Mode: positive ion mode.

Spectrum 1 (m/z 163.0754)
80.9482 8
105.0336 100 C7H5O+ (C3H6O lost)
107.0854 9 C8H11+ (C2O2 lost)
108.0039 4
117.0697 4
121.1014 13
122.0715 4
135.0023 5
145.1014 11
163.0759 27 C10H11O2+ (precursor)
Call: Tentative composition C10H11O2+. Possibly formed in the source. It comes off at 622 s.

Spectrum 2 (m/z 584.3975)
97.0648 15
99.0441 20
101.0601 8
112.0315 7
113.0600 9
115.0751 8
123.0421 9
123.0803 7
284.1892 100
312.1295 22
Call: Small ions: 115.0751 C6H11O2+, 113.0600 C6H9O2+, 101.0601 C5H9O2+, 99.0441 C5H7O2+, 97.0648 C6H9O+. It comes off at 594 s.

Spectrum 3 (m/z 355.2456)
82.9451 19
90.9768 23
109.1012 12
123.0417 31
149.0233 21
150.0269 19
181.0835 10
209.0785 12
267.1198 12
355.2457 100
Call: Small ions: 109.1012 C8H13+. It comes off at 640 s.

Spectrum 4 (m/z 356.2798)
150.0675 5
161.0962 78 C11H13O+ (C9H25NO3 lost)
175.1119 4 C12H15O+ (C8H23NO3 lost)
176.1197 20 C12H16O+•
177.0911 35 C11H13O2+ (C9H25NO2 lost)
249.1851 100
Call: Tentative composition C20H38NO4+. It comes off at 685 s.

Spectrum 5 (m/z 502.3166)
85.0650 9 C5H9O+
95.0857 9 C7H11+
109.0650 9 C7H9O+
111.0805 12 C7H11O+
123.0804 10
133.1012 100 C10H13+
149.0962 30 C10H13O+
153.0913 10 C9H13O2+
171.1016 17 C9H15O3+
189.1117 14 C9H17O4+
Call: [M+NH4]+ of C29H40O6, probably CCCc1ccc(C2OC(C(O)CO)C3OC(c4ccc(CCC)cc4)OC(CCC)C3O2)cc1. Likely class: Benzene and substituted derivatives. It comes off at 653 s.
Candidates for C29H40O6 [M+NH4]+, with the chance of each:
- CCCc1ccc(C2OC(C(O)CO)C3OC(c4ccc(CCC)cc4)OC(CCC)C3O2)cc1 (0.77)
- something else (0.23)

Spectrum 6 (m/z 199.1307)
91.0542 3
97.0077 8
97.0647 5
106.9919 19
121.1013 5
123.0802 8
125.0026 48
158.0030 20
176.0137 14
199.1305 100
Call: Not annotated. It comes off at 335 s.

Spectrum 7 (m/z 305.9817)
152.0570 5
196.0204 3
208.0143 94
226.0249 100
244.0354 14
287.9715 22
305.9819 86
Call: Neutral losses: H2O to 287.9715, SO3 to 226.0249. It comes off at 53 s.

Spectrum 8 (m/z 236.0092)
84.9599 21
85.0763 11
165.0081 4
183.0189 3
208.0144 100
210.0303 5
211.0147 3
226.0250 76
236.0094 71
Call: Neutral losses: CO to 208.0144. It comes off at 52 s.

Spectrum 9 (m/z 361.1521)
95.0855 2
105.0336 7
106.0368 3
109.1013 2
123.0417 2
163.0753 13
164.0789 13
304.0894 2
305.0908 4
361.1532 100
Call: Candidate ion formulas, none certain: C15H26N2O6P+ 0.26. Small ions: 109.1013 C8H13+, 95.0855 C7H11+. It comes off at 631 s.

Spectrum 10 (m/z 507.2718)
97.0650 16 C6H9O+
99.0445 10 C5H7O2+
109.1017 8 C8H13+
123.0417 24
123.0802 15
137.0578 12
179.0677 9 C8H12NaO3+
193.0828 11 C9H14NaO3+
197.0789 9 C8H14NaO4+
507.2729 100 C29H40NaO6+ (precursor)
Call: Tentative composition C29H40NaO6+. It comes off at 653 s.

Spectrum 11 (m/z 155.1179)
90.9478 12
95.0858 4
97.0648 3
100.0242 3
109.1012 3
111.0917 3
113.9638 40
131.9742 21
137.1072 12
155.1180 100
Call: Tentative composition C8H15N2O+. The call may need more than this one scan. It comes off at 55 s.

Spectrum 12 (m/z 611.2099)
99.0443 7 C5H7O2+
123.0417 29
137.0565 9
185.0141 7
193.0833 11 C9H14NaO3+
209.0790 7 C9H14NaO4+
221.1141 7 C11H18NaO3+
237.1106 9 C11H18NaO4+
311.1474 8 C14H24NaO6+
317.0996 100 C15H18NaO6+
Call: Tentative composition C30H36NaO12+. It comes off at 587 s.

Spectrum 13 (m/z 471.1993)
121.0622 5 C6H10NaO+
123.0417 30
137.0568 7
193.0830 10 C9H14NaO3+
197.0792 5 C8H14NaO4+
207.0982 5
209.0783 15 C9H14NaO4+
237.1088 6
283.1153 6 C12H20NaO6+ (C12H12O2 lost)
471.1988 100 C24H32NaO8+ (precursor)
Call: C24H32NaO8+; most likely C24H32O8 as [M+Na]+. No structure assigned. It comes off at 623 s.

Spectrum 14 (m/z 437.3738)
81.0701 30 C6H9+
95.0856 37 C7H11+
123.0418 49
209.0785 27
367.2997 26
384.3251 41 C26H42NO+ (2 H2O + NH3 lost)
385.3101 88
402.3376 100 C26H44NO2+ (H2O + NH3 lost)
403.3214 32
437.3709 29 C26H49N2O3+ (precursor)
Call: Tentative composition C26H49N2O3+. It comes off at 618 s.

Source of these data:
Source given for the study: Coral
MS platform: Q Exactive
Study design: Non-targeted metabolomics of coral fractions separated into mitochondria and algal symbiont organelle preparations. Samples include whole coral, mitochondrial and symbiont fractions, some at several time points (T1, T2, T4, T16).
Title: Coral Organelles
Tags: Coral, non-targted metabolomics
